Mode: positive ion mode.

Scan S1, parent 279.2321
strong (>30%): 95.086 [C7H11+] 279.232 [precursor] 81.070 [C6H9+] 149.023 109.101 [C8H13+] 67.055 [C5H7+] 113.096 [C7H13O+] 85.101 [C6H13+] 133.101 [C10H13+]
medium (5-30%): 107.086 [C8H11+]
Result: The ion is C18H31O2+. Class: Fatty Acyls. Elutes at 310 s.

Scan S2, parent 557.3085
strong (>30%): 70.066 [C4H8N+] 183.149 [C10H19N2O+] 86.097 [C5H12N+] 339.203 [C16H27N4O4+]
medium (5-30%): 120.081 [C8H10N+] 211.145 [C11H19N2O2+] 101.071 [C4H9N2O+] 410.240 [C19H32N5O5+] 136.076 [C8H10NO+] 165.055 [C9H9O3+]
Result: C28H41N6O6+; most likely C28H40N6O6 as [M+H]+. No structure assigned. Elutes at 238 s.

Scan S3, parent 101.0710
strong (>30%): 59.061 [C2H7N2+ loss of C2H2O]
medium (5-30%): 60.045 [C2H6NO+ loss of C2H3N] 59.931
weak (<5%): 101.071 [precursor]
Result: C4H9N2O+; most likely C4H8N2O as [M+H]+. No structure assigned. Elutes at 712 s.

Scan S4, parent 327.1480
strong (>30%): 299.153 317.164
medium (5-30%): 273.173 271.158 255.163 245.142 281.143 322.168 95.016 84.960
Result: Reads as calcium adduct ion (CaC15H27O5+). Elutes at 374 s.

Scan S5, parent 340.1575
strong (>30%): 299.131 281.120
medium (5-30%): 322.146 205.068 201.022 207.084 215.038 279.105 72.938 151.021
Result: Reads as iron adduct ion (FeC17H29N2Na+). Elutes at 342 s.

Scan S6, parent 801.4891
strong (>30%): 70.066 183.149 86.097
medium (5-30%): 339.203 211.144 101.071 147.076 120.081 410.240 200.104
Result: Fragments with one fitting formula: 147.076 C5H11N2O3+, 120.081 C8H10N+, 101.071 C4H9N2O+, 86.097 C5H12N+, 70.066 C4H8N+. Elutes at 239 s.

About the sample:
Organism listed for the study: Bacteria
Mass spectrometer: Q Exactive
Preparation in this study: Methanol extraction of cultures; C18 reversed-phase UHPLC, Thermo Q Exactive, positive polarity data-dependent LC-MS/MS.
Sample metadata: strain: JB232; treatment: iron added
Project: Cheese culture extracts 20190516
